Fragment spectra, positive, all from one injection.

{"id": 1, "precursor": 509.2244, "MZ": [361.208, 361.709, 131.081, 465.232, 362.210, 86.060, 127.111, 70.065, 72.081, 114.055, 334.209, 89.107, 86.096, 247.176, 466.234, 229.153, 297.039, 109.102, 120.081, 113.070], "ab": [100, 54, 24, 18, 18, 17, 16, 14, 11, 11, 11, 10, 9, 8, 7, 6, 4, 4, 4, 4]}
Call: Precursor loses CO2 to 465.232. Fragments with one fitting formula: 131.081 C5H11N2O2+, 114.055 C5H8NO2+, 89.107 C4H13N2+, 86.096 C5H12N+, 86.060 C4H8NO+, 72.081 C4H10N+, 70.065 C4H8N+. No confident formula. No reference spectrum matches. Elutes at 4.9 min.

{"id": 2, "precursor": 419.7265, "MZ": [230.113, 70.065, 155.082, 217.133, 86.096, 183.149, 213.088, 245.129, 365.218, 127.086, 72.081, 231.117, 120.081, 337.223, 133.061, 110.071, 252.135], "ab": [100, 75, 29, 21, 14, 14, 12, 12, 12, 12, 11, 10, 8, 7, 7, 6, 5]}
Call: Fragments with one fitting formula: 120.081 C8H10N+, 86.096 C5H12N+, 72.081 C4H10N+, 70.065 C4H8N+. Commonly read as 70.065 (proline immonium), though other structures fit. No confident formula. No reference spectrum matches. Elutes at 4.9 min.

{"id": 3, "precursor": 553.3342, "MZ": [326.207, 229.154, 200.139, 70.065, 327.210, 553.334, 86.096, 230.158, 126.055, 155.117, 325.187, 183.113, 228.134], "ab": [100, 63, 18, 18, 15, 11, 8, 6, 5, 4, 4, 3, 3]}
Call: Tentatively CCC(C)C(NC(=O)C(N)CC(N)=O)C(=O)N1CCCC1C(=O)N1CCCC1C(=O)NC(CC(C)C)C(=O)O or a related isomer (C26H44N6O7, [M+H]+). Likely class: Polypeptides. Confidence 0.53. Elutes at 4.9 min.
Possible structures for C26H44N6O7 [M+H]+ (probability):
CCC(C)C(NC(=O)C(N)CC(N)=O)C(=O)N1CCCC1C(=O)N1CCCC1C(=O)NC(CC(C)C)C(=O)O: 30%
CCC(C)C(NC(=O)C1CCCN1C(=O)C1CCCN1C(=O)C(NC(=O)C(N)CC(N)=O)C(C)CC)C(=O)O (in silico): 10%
other: 60%
Annotated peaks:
70.065 = C4H8N+
86.096 = C5H12N+
126.055 = C6H8NO2+
155.117 = C8H15N2O+
200.139 = C9H18N3O2+
229.154 = C11H21N2O3+
326.207 = C16H28N3O4+
553.334 = precursor

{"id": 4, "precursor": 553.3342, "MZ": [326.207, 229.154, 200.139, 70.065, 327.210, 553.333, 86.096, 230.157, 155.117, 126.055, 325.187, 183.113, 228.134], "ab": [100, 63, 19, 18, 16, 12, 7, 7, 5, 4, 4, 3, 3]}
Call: Tentatively CCC(C)C(NC(=O)C(N)CC(N)=O)C(=O)N1CCCC1C(=O)N1CCCC1C(=O)NC(CC(C)C)C(=O)O or a related isomer (C26H44N6O7, [M+H]+). Likely class: Polypeptides. Confidence 0.53. Elutes at 4.9 min.
Possible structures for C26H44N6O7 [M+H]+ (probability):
CCC(C)C(NC(=O)C(N)CC(N)=O)C(=O)N1CCCC1C(=O)N1CCCC1C(=O)NC(CC(C)C)C(=O)O: 30%
CCC(C)C(NC(=O)C1CCCN1C(=O)C1CCCN1C(=O)C(NC(=O)C(N)CC(N)=O)C(C)CC)C(=O)O (in silico): 10%
other: 60%
Annotated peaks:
70.065 = C4H8N+
86.096 = C5H12N+
155.117 = C8H15N2O+
200.139 = C9H18N3O2+
229.154 = C11H21N2O3+
326.207 = C16H28N3O4+
553.333 = precursor

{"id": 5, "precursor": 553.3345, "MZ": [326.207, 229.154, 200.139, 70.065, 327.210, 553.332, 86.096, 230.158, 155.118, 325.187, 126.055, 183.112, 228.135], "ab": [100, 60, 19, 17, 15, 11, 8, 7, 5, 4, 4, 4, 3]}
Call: Tentatively CCC(C)C(NC(=O)C(N)CC(N)=O)C(=O)N1CCCC1C(=O)N1CCCC1C(=O)NC(CC(C)C)C(=O)O or a related isomer (C26H44N6O7, [M+H]+). Likely class: Polypeptides. Confidence 0.53. Elutes at 4.9 min.
Possible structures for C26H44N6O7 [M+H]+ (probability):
CCC(C)C(NC(=O)C(N)CC(N)=O)C(=O)N1CCCC1C(=O)N1CCCC1C(=O)NC(CC(C)C)C(=O)O: 30%
CCC(C)C(NC(=O)C1CCCN1C(=O)C1CCCN1C(=O)C(NC(=O)C(N)CC(N)=O)C(C)CC)C(=O)O (in silico): 10%
other: 60%
Annotated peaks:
70.065 = C4H8N+
86.096 = C5H12N+
126.055 = C6H8NO2+
155.118 = C8H15N2O+
183.112 = C9H15N2O2+
200.139 = C9H18N3O2+
229.154 = C11H21N2O3+
325.187 = C15H25N4O4+
326.207 = C16H28N3O4+
553.332 = precursor

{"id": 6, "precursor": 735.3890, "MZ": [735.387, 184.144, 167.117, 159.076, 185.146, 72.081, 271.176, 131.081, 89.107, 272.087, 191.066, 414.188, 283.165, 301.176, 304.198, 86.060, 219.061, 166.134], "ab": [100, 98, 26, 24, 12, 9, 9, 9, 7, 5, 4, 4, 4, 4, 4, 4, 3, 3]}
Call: Best ion formula, uncertain: C30H55N8O13+. Confidence 0.58. Elutes at 4.9 min.
Annotated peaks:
72.081 = C4H10N+
89.107 = C4H13N2+
131.081 = C5H11N2O2+
159.076 = C6H11N2O3+
167.117 = C9H15N2O+
184.144 = C9H18N3O+
271.176 = C12H23N4O3+
304.198 = C12H26N5O4+
414.188 = C18H28N3O8+
735.387 = precursor

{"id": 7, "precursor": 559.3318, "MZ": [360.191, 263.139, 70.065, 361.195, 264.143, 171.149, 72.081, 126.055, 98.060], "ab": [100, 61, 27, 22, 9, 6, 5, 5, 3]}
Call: [M+H]+ of C29H43N5O6; probably CC(C)C(N)C(=O)NC(C(=O)N1CCCC1C(=O)N1CCCC1C(=O)NC(Cc1ccccc1)C(=O)O)C(C)C or a near isomer. What was isolated is the M+1 isotope of that ion. Confidence 0.71. Elutes at 4.9 min.

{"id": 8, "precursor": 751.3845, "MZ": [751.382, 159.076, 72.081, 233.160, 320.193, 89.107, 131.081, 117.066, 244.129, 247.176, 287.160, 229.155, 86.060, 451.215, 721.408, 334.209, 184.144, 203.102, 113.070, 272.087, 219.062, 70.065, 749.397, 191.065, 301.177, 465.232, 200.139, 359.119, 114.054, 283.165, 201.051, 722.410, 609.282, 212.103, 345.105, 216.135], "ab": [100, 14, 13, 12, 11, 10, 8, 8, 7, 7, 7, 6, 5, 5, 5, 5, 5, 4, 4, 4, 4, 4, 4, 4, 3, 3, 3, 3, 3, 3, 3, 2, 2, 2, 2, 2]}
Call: Fragments with one fitting formula: 131.081 C5H11N2O2+, 89.107 C4H13N2+, 86.060 C4H8NO+, 72.081 C4H10N+, 70.065 C4H8N+. Commonly read as 70.065 (proline immonium), though other structures fit. No confident formula. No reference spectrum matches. Elutes at 4.9 min.

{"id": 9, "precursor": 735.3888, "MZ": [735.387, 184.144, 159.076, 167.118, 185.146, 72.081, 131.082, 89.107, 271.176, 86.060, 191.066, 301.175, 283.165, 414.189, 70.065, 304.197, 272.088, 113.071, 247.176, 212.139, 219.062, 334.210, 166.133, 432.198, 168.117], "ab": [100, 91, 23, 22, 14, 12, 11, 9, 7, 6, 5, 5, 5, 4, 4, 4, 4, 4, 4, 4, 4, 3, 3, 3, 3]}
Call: Best ion formula, uncertain: C30H55N8O13+. Confidence 0.58. Elutes at 4.9 min.
Annotated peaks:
70.065 = C4H8N+
72.081 = C4H10N+
86.060 = C4H8NO+
89.107 = C4H13N2+
113.071 = C5H9N2O+
131.082 = C5H11N2O2+
159.076 = C6H11N2O3+
167.118 = C9H15N2O+
184.144 = C9H18N3O+
191.066 = C6H11N2O5+
247.176 = C10H23N4O3+
271.176 = C12H23N4O3+
304.197 = C12H26N5O4+
414.189 = C18H28N3O8+
735.387 = precursor

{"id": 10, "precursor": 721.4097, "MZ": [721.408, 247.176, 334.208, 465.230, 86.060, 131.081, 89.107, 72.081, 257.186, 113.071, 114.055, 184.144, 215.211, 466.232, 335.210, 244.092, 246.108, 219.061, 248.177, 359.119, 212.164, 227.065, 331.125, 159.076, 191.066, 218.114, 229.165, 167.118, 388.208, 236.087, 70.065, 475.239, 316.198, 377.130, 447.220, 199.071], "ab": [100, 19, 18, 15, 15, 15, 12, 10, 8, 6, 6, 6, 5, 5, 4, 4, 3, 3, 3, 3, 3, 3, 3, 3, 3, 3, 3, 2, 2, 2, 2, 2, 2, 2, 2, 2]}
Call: Best ion formula, uncertain: C30H57N8O12+. Confidence 0.61. Elutes at 4.9 min.
Annotated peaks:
70.065 = C4H8N+
72.081 = C4H10N+
86.060 = C4H8NO+
89.107 = C4H13N2+
113.071 = C5H9N2O+
114.055 = C5H8NO2+
131.081 = C5H11N2O2+
159.076 = C6H11N2O3+
167.118 = C9H15N2O+
184.144 = C9H18N3O+
191.066 = C6H11N2O5+
212.164 = C12H22NO2+
215.211 = C12H27N2O+
229.165 = C10H21N4O2+
236.087 = C7H14N3O6+
246.108 = C9H16N3O5+
247.176 = C10H23N4O3+
257.186 = C13H25N2O3+
316.198 = C13H26N5O4+
334.208 = C13H28N5O5+
721.408 = precursor

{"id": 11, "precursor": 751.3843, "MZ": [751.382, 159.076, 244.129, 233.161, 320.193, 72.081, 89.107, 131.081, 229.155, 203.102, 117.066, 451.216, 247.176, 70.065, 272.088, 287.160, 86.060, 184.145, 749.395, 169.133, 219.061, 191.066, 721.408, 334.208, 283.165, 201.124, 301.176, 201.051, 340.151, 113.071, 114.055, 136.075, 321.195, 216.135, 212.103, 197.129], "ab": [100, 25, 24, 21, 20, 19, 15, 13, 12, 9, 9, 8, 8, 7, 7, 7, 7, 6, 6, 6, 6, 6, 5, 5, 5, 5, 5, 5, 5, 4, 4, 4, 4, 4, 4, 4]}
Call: Best ion formula, uncertain: C30H55N8O14+. A better scan would help confirm this. Confidence 0.70. Elutes at 4.9 min.
Annotated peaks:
70.065 = C4H8N+
72.081 = C4H10N+
86.060 = C4H8NO+
89.107 = C4H13N2+
113.071 = C5H9N2O+
114.055 = C5H8NO2+
117.066 = C4H9N2O2+
131.081 = C5H11N2O2+
136.075 = C8H10NO+
159.076 = C6H11N2O3+
169.133 = C9H17N2O+
184.145 = C9H18N3O+
191.066 = C6H11N2O5+
197.129 = C10H17N2O2+
201.124 = C9H17N2O3+
203.102 = C8H15N2O4+
212.103 = C9H14N3O3+
216.135 = C9H18N3O3+
229.155 = C11H21N2O3+
233.161 = C9H21N4O3+
247.176 = C10H23N4O3+
320.193 = C12H26N5O5+
334.208 = C13H28N5O5+
751.382 = precursor

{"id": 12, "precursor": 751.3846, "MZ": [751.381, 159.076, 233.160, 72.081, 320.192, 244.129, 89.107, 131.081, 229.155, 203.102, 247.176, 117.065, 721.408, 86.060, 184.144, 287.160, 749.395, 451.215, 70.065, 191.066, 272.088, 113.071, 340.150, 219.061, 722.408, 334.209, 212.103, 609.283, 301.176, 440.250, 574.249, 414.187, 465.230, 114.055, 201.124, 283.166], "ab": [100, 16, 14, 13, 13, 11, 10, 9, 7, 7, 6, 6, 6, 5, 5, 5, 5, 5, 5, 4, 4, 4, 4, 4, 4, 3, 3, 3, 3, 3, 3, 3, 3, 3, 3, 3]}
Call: Fragments with one fitting formula: 159.076 C6H11N2O3+, 117.065 C4H9N2O2+, 114.055 C5H8NO2+, 113.071 C5H9N2O+, 89.107 C4H13N2+, 86.060 C4H8NO+, 72.081 C4H10N+, 70.065 C4H8N+. Commonly read as 70.065 (proline immonium), though other structures fit. No confident formula. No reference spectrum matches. Elutes at 4.9 min.

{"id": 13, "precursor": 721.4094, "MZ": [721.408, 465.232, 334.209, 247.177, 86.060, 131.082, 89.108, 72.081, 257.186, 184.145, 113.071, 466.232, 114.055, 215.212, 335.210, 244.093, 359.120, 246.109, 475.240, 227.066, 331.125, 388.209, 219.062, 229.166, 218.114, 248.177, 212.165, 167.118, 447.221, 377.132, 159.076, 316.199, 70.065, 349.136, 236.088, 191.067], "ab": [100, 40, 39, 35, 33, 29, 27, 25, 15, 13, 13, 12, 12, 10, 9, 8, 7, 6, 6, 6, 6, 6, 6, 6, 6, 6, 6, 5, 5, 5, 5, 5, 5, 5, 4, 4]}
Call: Best ion formula, uncertain: C30H57N8O12+. Confidence 0.61. Elutes at 4.9 min.
Annotated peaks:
70.065 = C4H8N+
72.081 = C4H10N+
86.060 = C4H8NO+
89.108 = C4H13N2+
113.071 = C5H9N2O+
114.055 = C5H8NO2+
131.082 = C5H11N2O2+
159.076 = C6H11N2O3+
167.118 = C9H15N2O+
184.145 = C9H18N3O+
212.165 = C12H22NO2+
215.212 = C12H27N2O+
229.166 = C10H21N4O2+
247.177 = C10H23N4O3+
257.186 = C13H25N2O3+
316.199 = C13H26N5O4+
334.209 = C13H28N5O5+
475.240 = C20H35N4O9+
721.408 = precursor

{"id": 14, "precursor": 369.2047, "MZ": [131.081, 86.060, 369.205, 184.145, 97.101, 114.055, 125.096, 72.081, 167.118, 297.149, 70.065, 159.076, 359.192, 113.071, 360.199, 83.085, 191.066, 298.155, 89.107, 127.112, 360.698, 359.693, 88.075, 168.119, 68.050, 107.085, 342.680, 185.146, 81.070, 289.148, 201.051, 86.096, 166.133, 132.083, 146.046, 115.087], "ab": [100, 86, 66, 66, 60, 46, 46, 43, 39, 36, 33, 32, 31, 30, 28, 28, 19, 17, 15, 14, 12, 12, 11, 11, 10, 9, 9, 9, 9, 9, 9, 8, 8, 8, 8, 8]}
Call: Fragments with one fitting formula: 159.076 C6H11N2O3+, 131.081 C5H11N2O2+, 115.087 C5H11N2O+, 114.055 C5H8NO2+, 113.071 C5H9N2O+, 97.101 C7H13+, 89.107 C4H13N2+, 88.075 C4H10NO+, 86.096 C5H12N+, 86.060 C4H8NO+, 83.085 C6H11+, 81.070 C6H9+, 72.081 C4H10N+, 70.065 C4H8N+, 68.050 C4H6N+. Commonly read as 70.065 (proline immonium), though other structures fit. No confident formula. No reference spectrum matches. Elutes at 4.9 min.

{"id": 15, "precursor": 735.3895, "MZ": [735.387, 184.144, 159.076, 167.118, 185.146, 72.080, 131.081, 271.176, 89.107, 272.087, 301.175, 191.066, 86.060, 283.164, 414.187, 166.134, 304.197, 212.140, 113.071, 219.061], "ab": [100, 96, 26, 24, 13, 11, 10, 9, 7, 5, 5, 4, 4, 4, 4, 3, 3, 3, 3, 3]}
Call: Best ion formula, uncertain: C30H55N8O13+. Confidence 0.58. Elutes at 4.9 min.
Annotated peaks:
72.080 = C4H10N+
86.060 = C4H8NO+
89.107 = C4H13N2+
131.081 = C5H11N2O2+
159.076 = C6H11N2O3+
167.118 = C9H15N2O+
184.144 = C9H18N3O+
191.066 = C6H11N2O5+
271.176 = C12H23N4O3+
272.087 = C10H14N3O6+
414.187 = C18H28N3O8+
735.387 = precursor

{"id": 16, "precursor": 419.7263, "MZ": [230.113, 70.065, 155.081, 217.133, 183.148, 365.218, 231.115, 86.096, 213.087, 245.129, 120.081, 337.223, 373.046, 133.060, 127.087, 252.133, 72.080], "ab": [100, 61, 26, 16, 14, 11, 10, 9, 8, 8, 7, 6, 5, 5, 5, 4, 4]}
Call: Fragments with one fitting formula: 120.081 C8H10N+, 86.096 C5H12N+, 70.065 C4H8N+. Commonly read as 70.065 (proline immonium), though other structures fit. No confident formula. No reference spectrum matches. Elutes at 4.9 min.

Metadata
Organism: Burkholderia cenocepacia
Instrument: impact II
Sample metadata: genotype: hmgA mutant (pyomelanin-producing); extract: C18 SPE; medium: M9 minimal medium; strain: K56-2; method: positive mode, impact II
Dataset: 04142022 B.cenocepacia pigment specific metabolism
